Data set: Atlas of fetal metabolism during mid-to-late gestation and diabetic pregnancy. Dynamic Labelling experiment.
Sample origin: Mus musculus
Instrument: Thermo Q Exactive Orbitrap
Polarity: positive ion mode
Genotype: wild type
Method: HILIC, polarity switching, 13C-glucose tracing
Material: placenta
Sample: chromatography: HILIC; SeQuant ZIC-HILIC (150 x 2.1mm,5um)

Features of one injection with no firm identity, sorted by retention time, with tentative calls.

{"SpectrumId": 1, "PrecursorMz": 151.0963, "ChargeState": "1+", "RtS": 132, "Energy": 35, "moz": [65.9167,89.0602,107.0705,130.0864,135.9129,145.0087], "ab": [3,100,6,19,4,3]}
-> Fragments: 107.0705 C4H11O3+, 89.0602 C4H9O2+. C6H15O4+; most likely C6H14O4 as [M+H]+. No structure assigned.
Structure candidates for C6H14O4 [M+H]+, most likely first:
Triethylene glycol, OCCOCCOCCO (46%)
other (54%)

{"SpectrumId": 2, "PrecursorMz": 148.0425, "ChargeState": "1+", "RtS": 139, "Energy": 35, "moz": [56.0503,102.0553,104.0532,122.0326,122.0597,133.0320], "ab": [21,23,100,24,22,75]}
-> Best ion formula, uncertain: C5H10NO2S+.
Structure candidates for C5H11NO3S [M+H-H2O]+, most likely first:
2-(hydroxyamino)-4-methylsulfanylbutanoic acid, CSCCC(NO)C(=O)O (11%)
other (89%)

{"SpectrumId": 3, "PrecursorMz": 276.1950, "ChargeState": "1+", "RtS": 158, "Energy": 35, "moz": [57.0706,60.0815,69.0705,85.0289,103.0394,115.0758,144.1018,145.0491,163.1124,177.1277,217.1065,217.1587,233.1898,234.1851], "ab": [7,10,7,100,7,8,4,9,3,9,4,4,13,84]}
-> The ion is C17H26NO2+. This scan alone may not settle the call. The spectrum may be mixed.

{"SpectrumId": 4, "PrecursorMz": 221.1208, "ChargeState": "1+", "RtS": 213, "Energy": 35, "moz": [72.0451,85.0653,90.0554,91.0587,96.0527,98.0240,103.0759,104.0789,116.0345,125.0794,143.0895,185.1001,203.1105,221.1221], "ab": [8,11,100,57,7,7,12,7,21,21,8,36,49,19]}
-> The ion is C9H18NO5+. The selected precursor is its M+1 isotope peak.

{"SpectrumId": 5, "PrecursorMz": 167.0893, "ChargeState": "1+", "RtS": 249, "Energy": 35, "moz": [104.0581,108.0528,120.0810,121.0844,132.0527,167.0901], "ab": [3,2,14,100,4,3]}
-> The ion is C9H12NO2+. The selected precursor is its M+1 isotope peak.

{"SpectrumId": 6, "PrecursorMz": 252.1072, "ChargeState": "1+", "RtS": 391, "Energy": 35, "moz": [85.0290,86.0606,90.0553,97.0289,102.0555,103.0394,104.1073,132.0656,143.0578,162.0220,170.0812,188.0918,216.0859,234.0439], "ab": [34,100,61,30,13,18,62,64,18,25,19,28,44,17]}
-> [M+H]+ of C9H17NO7; best candidate, uncertain: CC(NC(C=O)C(O)C(O)C(O)CO)C(=O)O.
Structure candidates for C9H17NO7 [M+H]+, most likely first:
CC(NC(C=O)C(O)C(O)C(O)CO)C(=O)O (53%)
N-(1-deoxy-fructopyranos-1-yl)-alanine betaine, CC(NCC1(O)OCC(O)C(O)C1O)C(=O)O (14%)
N-(1-Deoxy-1-fructosyl)alanine, CC(NCC1(O)OC(CO)C(O)C1O)C(=O)O (9%)
other (24%)

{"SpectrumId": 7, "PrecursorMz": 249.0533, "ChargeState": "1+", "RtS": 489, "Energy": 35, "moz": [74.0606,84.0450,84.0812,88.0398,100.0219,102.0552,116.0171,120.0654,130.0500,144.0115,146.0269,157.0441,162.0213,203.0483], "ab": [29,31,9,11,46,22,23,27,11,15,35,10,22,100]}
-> C8H13N2O5S+; most likely C8H12N2O5S as [M+H]+. No structure assigned. Likely class: Carboxylic acids and derivatives. This scan alone may not settle the call.
Structure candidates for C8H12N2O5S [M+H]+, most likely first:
CC1(C(=O)O)NC(C(=O)NCC(=O)O)CS1 (in silico) (16%)
O=C(O)CNC(=O)C1CSCC(C(=O)O)N1 (in silico) (3%)
other (81%)

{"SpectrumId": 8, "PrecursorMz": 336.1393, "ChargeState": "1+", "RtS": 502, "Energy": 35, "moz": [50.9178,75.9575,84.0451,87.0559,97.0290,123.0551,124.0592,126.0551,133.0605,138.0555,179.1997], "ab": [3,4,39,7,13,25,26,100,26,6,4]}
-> Fragments: 133.0605 C4H9N2O3+, 126.0551 C6H8NO2+, 123.0551 C6H7N2O+, 97.0290 C5H5O2+, 87.0559 C3H7N2O+, 84.0451 C4H6NO+. [M+H]+ of C12H21N3O8; best candidate, uncertain: Aspartylglycosamine, CC(=O)NC1C(NC(=O)CC(N)C(=O)O)OC(CO)C(O)C1O.
Structure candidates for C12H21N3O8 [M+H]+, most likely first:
Aspartylglycosamine, CC(=O)NC1C(NC(=O)CC(N)C(=O)O)OC(CO)C(O)C1O (60%)
CC(=O)C1(NC(=O)CC(N)C(=O)O)OC(CO)C(O)C(O)C1N (4%)
other (36%)

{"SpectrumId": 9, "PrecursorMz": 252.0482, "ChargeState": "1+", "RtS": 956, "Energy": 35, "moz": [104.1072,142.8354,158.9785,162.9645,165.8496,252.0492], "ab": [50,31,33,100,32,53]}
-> Reads as inorganic or metal-containing ion.

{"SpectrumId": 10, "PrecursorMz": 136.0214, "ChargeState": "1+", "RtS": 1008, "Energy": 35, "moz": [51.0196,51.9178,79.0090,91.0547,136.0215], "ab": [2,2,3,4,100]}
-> Best ion formula, uncertain: C7H6NS+.

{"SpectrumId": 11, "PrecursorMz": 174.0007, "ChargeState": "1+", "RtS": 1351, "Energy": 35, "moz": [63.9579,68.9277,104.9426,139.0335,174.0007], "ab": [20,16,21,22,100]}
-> Reads as inorganic or metal-containing ion.

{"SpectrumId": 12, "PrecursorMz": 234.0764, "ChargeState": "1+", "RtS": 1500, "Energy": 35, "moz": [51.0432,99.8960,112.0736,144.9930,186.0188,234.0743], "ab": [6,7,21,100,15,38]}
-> Best ion formula, uncertain: C7H17NNaO4S+. This scan alone may not settle the call.
